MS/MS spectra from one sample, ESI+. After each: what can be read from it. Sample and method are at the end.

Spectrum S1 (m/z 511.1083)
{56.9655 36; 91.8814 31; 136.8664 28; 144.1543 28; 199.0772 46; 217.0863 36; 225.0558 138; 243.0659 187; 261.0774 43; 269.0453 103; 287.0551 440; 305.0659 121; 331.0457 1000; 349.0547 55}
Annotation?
Losses from the precursor: C6H12O6 to 331.0457. Candidate ion formulas, none certain: C22H23O14+ (score 0.68, explains 78%). Top candidate: [M+H]+ of C22H22O14. Under C22H23O14+: main product ions: 349.0547 C16H13O9+, 331.0457 C16H11O8+, 305.0659 C15H13O7+, 287.0551 C15H11O6+, 269.0453 C15H9O5+, 261.0774 C14H13O5+, 243.0659 C14H11O4+, 225.0558 C14H9O3+. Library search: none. RT 22 s.

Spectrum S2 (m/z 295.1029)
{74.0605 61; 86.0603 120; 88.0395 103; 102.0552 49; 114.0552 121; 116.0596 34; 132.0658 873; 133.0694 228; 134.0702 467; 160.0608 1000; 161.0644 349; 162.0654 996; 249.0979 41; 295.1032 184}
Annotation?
Low-mass fragments fit 132.0658 C5H10NO3+, 114.0552 C5H8NO2+, 88.0395 C3H6NO2+, 86.0603 C4H8NO+, 74.0605 C3H8NO+. No formula scored well. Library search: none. RT 24 s.

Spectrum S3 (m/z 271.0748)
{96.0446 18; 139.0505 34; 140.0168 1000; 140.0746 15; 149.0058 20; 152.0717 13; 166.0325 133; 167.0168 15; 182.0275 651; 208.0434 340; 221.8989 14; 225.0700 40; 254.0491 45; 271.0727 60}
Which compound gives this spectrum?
[M+H]+ of C11H14N2O4S, probably 3-(Cystein-S-yl)paracetamol, CC(=O)Nc1ccc(O)c(SCC(N)C(=O)O)c1. RT 27 s.
Fragment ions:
  m/z 271.0727 C11H15N2O4S+ precursor
  m/z 254.0491 C11H12NO4S+
  m/z 225.0700 C10H13N2O2S+
  m/z 208.0434 C10H10NO2S+
  m/z 182.0275 C8H8NO2S+ (piece *Sc1cc(NC(C)=O)ccc1O)
  m/z 166.0325 C8H8NOS+
  m/z 140.0168 C6H6NOS+
Candidates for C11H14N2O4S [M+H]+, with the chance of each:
  3-(Cystein-S-yl)paracetamol, CC(=O)Nc1ccc(O)c(SCC(N)C(=O)O)c1, p=0.74
  CC(=O)Nc1ccc(O)cc1SCC(N)C(=O)O, p=0.04
  not listed, p=0.22

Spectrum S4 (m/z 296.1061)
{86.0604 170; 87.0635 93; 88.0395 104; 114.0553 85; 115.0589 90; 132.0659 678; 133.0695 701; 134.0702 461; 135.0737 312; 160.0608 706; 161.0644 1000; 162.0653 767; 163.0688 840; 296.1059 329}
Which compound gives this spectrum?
Low-mass fragments fit 132.0659 C5H10NO3+, 114.0553 C5H8NO2+, 88.0395 C3H6NO2+, 86.0604 C4H8NO+. No formula scored well. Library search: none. RT 27 s.

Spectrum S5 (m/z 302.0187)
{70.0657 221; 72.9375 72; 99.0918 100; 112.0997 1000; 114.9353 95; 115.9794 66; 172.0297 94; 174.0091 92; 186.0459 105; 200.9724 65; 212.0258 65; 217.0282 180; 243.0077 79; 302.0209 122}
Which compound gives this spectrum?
Low-mass fragments fit 99.0918 C5H11N2+, 70.0657 C4H8N+. Possible markers: 70.0657 (proline immonium). No formula scored well. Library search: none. RT 30 s.

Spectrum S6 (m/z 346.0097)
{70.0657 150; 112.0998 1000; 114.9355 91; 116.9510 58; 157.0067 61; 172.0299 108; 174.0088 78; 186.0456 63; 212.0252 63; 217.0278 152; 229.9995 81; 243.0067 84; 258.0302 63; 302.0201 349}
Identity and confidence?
Losses from the precursor: CO2 to 302.0201. Low-mass fragments fit 70.0657 C4H8N+. Possible markers: 70.0657 (proline immonium). No formula scored well. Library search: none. RT 40 s.

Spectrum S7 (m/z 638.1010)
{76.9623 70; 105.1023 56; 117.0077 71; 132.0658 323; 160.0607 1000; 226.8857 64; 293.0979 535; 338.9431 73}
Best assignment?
Low-mass fragments fit 132.0658 C5H10NO3+, 105.1023 C4H13N2O+. No formula scored well. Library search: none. RT 40 s.

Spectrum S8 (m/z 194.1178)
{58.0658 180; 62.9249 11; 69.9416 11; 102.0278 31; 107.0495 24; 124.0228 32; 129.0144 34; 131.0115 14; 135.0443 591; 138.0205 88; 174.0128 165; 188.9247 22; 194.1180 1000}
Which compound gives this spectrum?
C11H16NO2+; most likely C11H16NO2 as [M]+. No structure assigned. RT 42 s.
Fragment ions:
  m/z 194.1180 C11H16NO2+ precursor
  m/z 135.0443 C8H7O2+
  m/z 107.0495 C7H7O+
  m/z 58.0658 C3H8N+
Candidates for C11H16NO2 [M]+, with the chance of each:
  (4-carboxyphenyl)methyl-trimethylazanium, C[N+](C)(C)Cc1ccc(C(=O)O)cc1, p=0.48
  (3-carboxyphenyl)methyl-trimethylazanium, C[N+](C)(C)Cc1cccc(C(=O)O)c1, p=0.03
  not listed, p=0.49

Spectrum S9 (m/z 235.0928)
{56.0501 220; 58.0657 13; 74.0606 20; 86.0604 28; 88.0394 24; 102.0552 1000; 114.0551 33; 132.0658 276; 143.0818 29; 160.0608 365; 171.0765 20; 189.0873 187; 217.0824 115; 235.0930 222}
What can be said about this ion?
[M+H]+ of C8H14N2O6, probably Ethylenediaminetriacetic acid, O=C(O)CNCCN(CC(=O)O)CC(=O)O. RT 51 s.
Fragment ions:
  m/z 235.0930 C8H15N2O6+ precursor
  m/z 217.0824 C8H13N2O5+
  m/z 189.0873 C7H13N2O4+
  m/z 160.0608 C6H10NO4+ (piece *CCN(CC(=O)O)CC(=O)O)
  m/z 132.0658 C5H10NO3+
  m/z 102.0552 C4H8NO2+ (piece *CCNCC(=O)O)
  m/z 56.0501 C3H6N+
Candidates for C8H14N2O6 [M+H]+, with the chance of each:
  Ethylenediaminetriacetic acid, O=C(O)CNCCN(CC(=O)O)CC(=O)O, p=0.71
  not listed, p=0.29

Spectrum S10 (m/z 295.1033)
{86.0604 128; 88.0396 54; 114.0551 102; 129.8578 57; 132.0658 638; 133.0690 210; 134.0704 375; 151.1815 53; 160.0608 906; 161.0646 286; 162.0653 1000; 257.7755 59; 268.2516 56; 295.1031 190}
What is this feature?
Low-mass fragments fit 132.0658 C5H10NO3+, 114.0551 C5H8NO2+, 88.0396 C3H6NO2+, 86.0604 C4H8NO+. No formula scored well. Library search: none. RT 64 s.

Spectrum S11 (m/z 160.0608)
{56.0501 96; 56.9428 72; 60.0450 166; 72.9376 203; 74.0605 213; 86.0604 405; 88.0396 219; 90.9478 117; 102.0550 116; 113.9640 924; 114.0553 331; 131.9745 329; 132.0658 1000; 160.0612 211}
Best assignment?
Best ion formula, uncertain: C6H10NO4+. RT 72 s.
Fragment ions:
  m/z 160.0612 C6H10NO4+ precursor
  m/z 132.0658 C5H10NO3+
  m/z 114.0553 C5H8NO2+
  m/z 102.0550 C4H8NO2+
  m/z 88.0396 C3H6NO2+
  m/z 86.0604 C4H8NO+
  m/z 74.0605 C3H8NO+
  m/z 60.0450 C2H6NO+
  m/z 56.0501 C3H6N+
Candidates, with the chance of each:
  N-(2-hydroxyethyl)iminodiacetic acid, O=C(O)CN(CCO)CC(=O)O as [M+H-H2O]+, p=0.30
  2-(2-oxomorpholin-4-yl)acetic acid, O=C(O)CN1CCOC(=O)C1 as [M+H]+, p=0.04
  not listed, p=0.66

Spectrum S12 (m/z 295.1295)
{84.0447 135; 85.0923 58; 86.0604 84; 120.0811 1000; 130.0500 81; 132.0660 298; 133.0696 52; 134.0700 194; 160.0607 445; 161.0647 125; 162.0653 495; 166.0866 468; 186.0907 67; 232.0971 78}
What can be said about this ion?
[M+H]+ of C14H18N2O5; a weak lead is Glutamylphenylalanine, NC(CCC(=O)NC(Cc1ccccc1)C(=O)O)C(=O)O or something close to it. RT 74 s.
Fragment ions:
  m/z 232.0971 C13H14NO3+
  m/z 186.0907 C12H12NO+
  m/z 166.0866 C9H12NO2+
  m/z 160.0607 C6H10NO4+
  m/z 132.0660 C5H10NO3+
  m/z 130.0500 C5H8NO3+
  m/z 120.0811 C8H10N+
  m/z 86.0604 C4H8NO+
  m/z 84.0447 C4H6NO+
Candidates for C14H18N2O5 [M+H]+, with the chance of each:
  Glutamylphenylalanine, NC(CCC(=O)NC(Cc1ccccc1)C(=O)O)C(=O)O, p=0.45
  not listed, p=0.55

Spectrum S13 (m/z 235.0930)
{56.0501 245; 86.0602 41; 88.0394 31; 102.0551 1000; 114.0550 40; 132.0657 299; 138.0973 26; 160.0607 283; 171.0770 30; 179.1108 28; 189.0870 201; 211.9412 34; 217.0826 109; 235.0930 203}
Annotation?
[M+H]+ of C8H14N2O6, probably Ethylenediaminetriacetic acid, O=C(O)CNCCN(CC(=O)O)CC(=O)O. Likely class: Carboxylic acids and derivatives. RT 81 s.
Fragment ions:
  m/z 235.0930 C8H15N2O6+ precursor
  m/z 217.0826 C8H13N2O5+
  m/z 189.0870 C7H13N2O4+
  m/z 160.0607 C6H10NO4+ (piece *CCN(CC(=O)O)CC(=O)O)
  m/z 132.0657 C5H10NO3+
  m/z 114.0550 C5H8NO2+
  m/z 102.0551 C4H8NO2+ (piece *CCNCC(=O)O)
  m/z 86.0602 C4H8NO+
  m/z 56.0501 C3H6N+
Candidates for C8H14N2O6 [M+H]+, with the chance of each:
  Ethylenediaminetriacetic acid, O=C(O)CNCCN(CC(=O)O)CC(=O)O, p=0.71
  not listed, p=0.29

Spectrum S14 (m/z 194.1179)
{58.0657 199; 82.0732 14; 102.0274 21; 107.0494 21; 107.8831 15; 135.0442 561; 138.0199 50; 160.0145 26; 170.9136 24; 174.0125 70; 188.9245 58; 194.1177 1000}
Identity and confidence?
C11H16NO2+; most likely C11H16NO2 as [M]+. No structure assigned. RT 87 s.
Fragment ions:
  m/z 194.1177 C11H16NO2+ precursor
  m/z 135.0442 C8H7O2+
  m/z 58.0657 C3H8N+
Candidates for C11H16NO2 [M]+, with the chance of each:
  (4-carboxyphenyl)methyl-trimethylazanium, C[N+](C)(C)Cc1ccc(C(=O)O)cc1, p=0.48
  (3-carboxyphenyl)methyl-trimethylazanium, C[N+](C)(C)Cc1cccc(C(=O)O)c1, p=0.03
  not listed, p=0.49

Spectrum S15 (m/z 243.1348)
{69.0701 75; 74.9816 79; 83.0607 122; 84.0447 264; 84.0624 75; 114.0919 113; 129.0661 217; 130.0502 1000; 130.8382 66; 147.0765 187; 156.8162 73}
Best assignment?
C11H19N2O4+; most likely C11H18N2O4 as [M+H]+. No structure assigned. RT 106 s.
Fragment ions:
  m/z 147.0765 C5H11N2O3+
  m/z 130.0502 C5H8NO3+
  m/z 129.0661 C5H9N2O2+
  m/z 114.0919 C6H12NO+
  m/z 84.0447 C4H6NO+
  m/z 83.0607 C4H7N2+
  m/z 69.0701 C5H9+

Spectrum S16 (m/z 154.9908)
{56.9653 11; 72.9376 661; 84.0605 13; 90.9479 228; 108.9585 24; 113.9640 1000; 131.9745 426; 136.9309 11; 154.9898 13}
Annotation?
Likely inorganic or metal-containing ion. RT 108 s.

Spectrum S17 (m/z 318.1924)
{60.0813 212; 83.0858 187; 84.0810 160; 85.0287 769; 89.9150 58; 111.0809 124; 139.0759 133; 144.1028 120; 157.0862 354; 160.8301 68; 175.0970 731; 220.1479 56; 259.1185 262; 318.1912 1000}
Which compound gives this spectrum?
Tentatively the lipid CAR 8:1;O2 (C15H27NO6, [M+H]+). RT 109 s.
Fragment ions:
  m/z 318.1912 C15H28NO6+ precursor
  m/z 259.1185 C12H19O6+
  m/z 175.0970 C8H15O4+
  m/z 157.0862 C8H13O3+
  m/z 144.1028 C7H14NO2+
  m/z 139.0759 C8H11O2+
  m/z 111.0809 C7H11O+
  m/z 85.0287 C4H5O2+
  m/z 84.0810 C5H10N+
  m/z 83.0858 C6H11+
  m/z 60.0813 C3H10N+

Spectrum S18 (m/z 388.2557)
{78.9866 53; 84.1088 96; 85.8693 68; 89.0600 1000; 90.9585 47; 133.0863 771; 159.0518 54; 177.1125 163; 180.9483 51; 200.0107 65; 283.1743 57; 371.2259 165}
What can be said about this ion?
[M+NH4]+ of C16H34O9, probably Octaethylene glycol, OCCOCCOCCOCCOCCOCCOCCOCCO. RT 110 s.
Fragment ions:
  m/z 283.1743 C12H27O7+ (piece *OCCOCCOCCOCCOCCOCCO)
  m/z 177.1125 C8H17O4+ (piece *CCOCCOCCOCCO)
  m/z 133.0863 C6H13O3+ (piece *CCOCCOCCO)
  m/z 89.0600 C4H9O2+ (piece *CCOCCO)
Candidates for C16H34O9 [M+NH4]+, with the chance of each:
  Octaethylene glycol, OCCOCCOCCOCCOCCOCCOCCOCCO, p=0.88
  not listed, p=0.12

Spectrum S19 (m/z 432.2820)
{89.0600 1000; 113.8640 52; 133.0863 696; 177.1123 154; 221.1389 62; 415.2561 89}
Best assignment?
[M+NH4]+ of C18H38O10, probably Nonaethylene glycol, OCCOCCOCCOCCOCCOCCOCCOCCOCCO. RT 112 s.
Fragment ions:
  m/z 415.2561 C18H39O10+
  m/z 221.1389 C10H21O5+ (piece *CCOCCOCCOCCOCCO)
  m/z 177.1123 C8H17O4+ (piece *CCOCCOCCOCCO)
  m/z 133.0863 C6H13O3+ (piece *CCOCCOCCO)
  m/z 89.0600 C4H9O2+ (piece *CCOCCO)
Candidates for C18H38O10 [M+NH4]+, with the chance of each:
  Nonaethylene glycol, OCCOCCOCCOCCOCCOCCOCCOCCOCCO, p=0.88
  not listed, p=0.12

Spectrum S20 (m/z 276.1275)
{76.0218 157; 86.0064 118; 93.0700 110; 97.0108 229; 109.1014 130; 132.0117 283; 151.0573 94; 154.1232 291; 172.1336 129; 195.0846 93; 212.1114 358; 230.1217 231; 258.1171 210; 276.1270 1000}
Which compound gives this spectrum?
[M+H]+ of C12H21NO4S; best candidate, uncertain: 2-(7-carboxyheptyl)-1,3-thiazolidine-4-carboxylic acid, O=C(O)CCCCCCCC1NC(C(=O)O)CS1. RT 115 s.
Fragment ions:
  m/z 276.1270 C12H22NO4S+ precursor
  m/z 258.1171 C12H20NO3S+
  m/z 230.1217 C11H20NO2S+
  m/z 212.1114 C11H18NOS+
  m/z 195.0846 C11H15OS+
  m/z 172.1336 C9H18NO2+
  m/z 154.1232 C9H16NO+
  m/z 151.0573 C9H11S+
  m/z 132.0117 C4H6NO2S+
  m/z 109.1014 C8H13+
  m/z 97.0108 C5H5S+
  m/z 93.0700 C7H9+
  m/z 86.0064 C3H4NS+
  m/z 76.0218 C2H6NS+
Candidates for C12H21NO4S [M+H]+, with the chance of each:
  2-(7-carboxyheptyl)-1,3-thiazolidine-4-carboxylic acid, O=C(O)CCCCCCCC1NC(C(=O)O)CS1, p=0.66
  not listed, p=0.34

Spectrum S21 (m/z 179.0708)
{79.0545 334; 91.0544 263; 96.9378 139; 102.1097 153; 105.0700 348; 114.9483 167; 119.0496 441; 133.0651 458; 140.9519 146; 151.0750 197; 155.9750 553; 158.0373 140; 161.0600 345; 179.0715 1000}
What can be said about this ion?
The ion is C10H11O3+. May be an in-source fragment. RT 121 s.
Fragment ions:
  m/z 179.0715 C10H11O3+ precursor
  m/z 161.0600 C10H9O2+
  m/z 151.0750 C9H11O2+
  m/z 133.0651 C9H9O+
  m/z 119.0496 C8H7O+
  m/z 105.0700 C8H9+
  m/z 91.0544 C7H7+
  m/z 79.0545 C6H7+

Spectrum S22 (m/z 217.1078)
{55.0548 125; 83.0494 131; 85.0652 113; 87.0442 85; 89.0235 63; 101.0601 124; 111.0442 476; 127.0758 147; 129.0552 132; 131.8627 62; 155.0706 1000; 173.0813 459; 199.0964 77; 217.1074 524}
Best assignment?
[M+H]+ of C10H16O5; best candidate, uncertain: Lactone G (AA-DEG), O=C1CCCCC(=O)OCCOCCO1. RT 122 s.
Fragment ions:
  m/z 217.1074 C10H17O5+ precursor
  m/z 199.0964 C10H15O4+
  m/z 173.0813 C8H13O4+
  m/z 155.0706 C8H11O3+
  m/z 129.0552 C6H9O3+
  m/z 127.0758 C7H11O2+
  m/z 111.0442 C6H7O2+
  m/z 101.0601 C5H9O2+
  m/z 89.0235 C3H5O3+
  m/z 87.0442 C4H7O2+
  m/z 85.0652 C5H9O+
  m/z 83.0494 C5H7O+
  m/z 55.0548 C4H7+
Candidates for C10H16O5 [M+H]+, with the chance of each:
  Lactone G (AA-DEG), O=C1CCCCC(=O)OCCOCCO1, p=0.61
  not listed, p=0.39

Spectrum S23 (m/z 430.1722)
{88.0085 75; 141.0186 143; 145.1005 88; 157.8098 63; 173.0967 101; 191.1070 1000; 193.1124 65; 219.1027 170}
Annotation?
[M+NH4]+ of C19H24O10; a weak lead is CC(Cc1ccc(C(C)C(=O)OC2OC(C(=O)O)C(O)C(O)C2O)cc1)C(=O)O or something close to it. RT 126 s.
Fragment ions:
  m/z 219.1027 C13H15O3+
  m/z 191.1070 C12H15O2+
  m/z 173.0967 C12H13O+
  m/z 145.1005 C11H13+
  m/z 141.0186 C6H5O4+
Candidates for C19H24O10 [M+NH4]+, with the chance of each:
  CC(Cc1ccc(C(C)C(=O)OC2OC(C(=O)O)C(O)C(O)C2O)cc1)C(=O)O, p=0.17
  not listed, p=0.83

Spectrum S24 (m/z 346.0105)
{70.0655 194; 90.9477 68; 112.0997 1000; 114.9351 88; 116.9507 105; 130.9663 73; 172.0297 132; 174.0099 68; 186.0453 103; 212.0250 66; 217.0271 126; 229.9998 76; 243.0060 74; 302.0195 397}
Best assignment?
Losses from the precursor: CO2 to 302.0195. Low-mass fragments fit 70.0655 C4H8N+. Possible markers: 70.0655 (proline immonium). No formula scored well. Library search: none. RT 131 s.

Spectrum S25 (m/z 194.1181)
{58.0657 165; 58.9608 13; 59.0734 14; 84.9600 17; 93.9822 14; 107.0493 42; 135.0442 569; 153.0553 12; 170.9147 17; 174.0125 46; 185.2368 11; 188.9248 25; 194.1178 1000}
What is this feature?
[M]+ of C11H16NO2; best candidate, uncertain: (4-carboxyphenyl)methyl-trimethylazanium, C[N+](C)(C)Cc1ccc(C(=O)O)cc1. RT 132 s.
Fragment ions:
  m/z 194.1178 C11H16NO2+ precursor
  m/z 135.0442 C8H7O2+
  m/z 107.0493 C7H7O+
  m/z 58.0657 C3H8N+
Candidates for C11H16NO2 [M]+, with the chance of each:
  (4-carboxyphenyl)methyl-trimethylazanium, C[N+](C)(C)Cc1ccc(C(=O)O)cc1, p=0.57
  (3-carboxyphenyl)methyl-trimethylazanium, C[N+](C)(C)Cc1cccc(C(=O)O)c1, p=0.06
  not listed, p=0.37

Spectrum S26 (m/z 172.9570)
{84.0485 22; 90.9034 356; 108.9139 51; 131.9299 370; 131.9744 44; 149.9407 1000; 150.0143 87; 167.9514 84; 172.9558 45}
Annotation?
Likely inorganic or metal-containing ion. RT 137 s.

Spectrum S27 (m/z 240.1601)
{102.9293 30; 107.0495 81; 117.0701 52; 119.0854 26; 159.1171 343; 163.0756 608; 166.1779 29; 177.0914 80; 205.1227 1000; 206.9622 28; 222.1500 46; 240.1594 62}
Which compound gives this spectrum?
[M+NH4]+ of C13H18O3, probably 2-Hydroxyibuprofen, CC(C(=O)O)c1ccc(CC(C)(C)O)cc1. Likely class: Phenylpropanoic acids. RT 144 s.
Fragment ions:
  m/z 240.1594 C13H22NO3+ precursor
  m/z 222.1500 C13H20NO2+
  m/z 205.1227 C13H17O2+
  m/z 177.0914 C11H13O2+
  m/z 163.0756 C10H11O2+ (piece *Cc1ccc(C(C)C(=O)O)cc1)
  m/z 159.1171 C12H15+
  m/z 117.0701 C9H9+
  m/z 107.0495 C7H7O+
Candidates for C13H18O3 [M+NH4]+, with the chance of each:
  2-Hydroxyibuprofen, CC(C(=O)O)c1ccc(CC(C)(C)O)cc1, p=0.81
  not listed, p=0.19

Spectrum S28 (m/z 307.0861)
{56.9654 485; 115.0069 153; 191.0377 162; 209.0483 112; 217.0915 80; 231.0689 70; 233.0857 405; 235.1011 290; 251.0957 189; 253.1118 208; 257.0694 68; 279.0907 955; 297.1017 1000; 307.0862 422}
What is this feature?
Reads as calcium adduct ion (CaC14H19O5+). RT 144 s.

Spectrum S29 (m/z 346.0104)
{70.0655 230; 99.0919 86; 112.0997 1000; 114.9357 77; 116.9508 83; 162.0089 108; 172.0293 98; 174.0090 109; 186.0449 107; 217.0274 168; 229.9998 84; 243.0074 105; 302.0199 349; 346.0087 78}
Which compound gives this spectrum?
Losses from the precursor: CO2 to 302.0199. Low-mass fragments fit 99.0919 C5H11N2+, 70.0655 C4H8N+. Possible markers: 70.0655 (proline immonium). No formula scored well. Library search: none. RT 177 s.

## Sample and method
Organism: Homo sapiens
Instrument: Q Exactive
Study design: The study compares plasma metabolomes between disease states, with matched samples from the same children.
Sample: extract: methanol-water 4:1; material: blood plasma; method: C18 reverse phase, positive mode, Q Exactive; clinical group: other illness (unspecified)
Title: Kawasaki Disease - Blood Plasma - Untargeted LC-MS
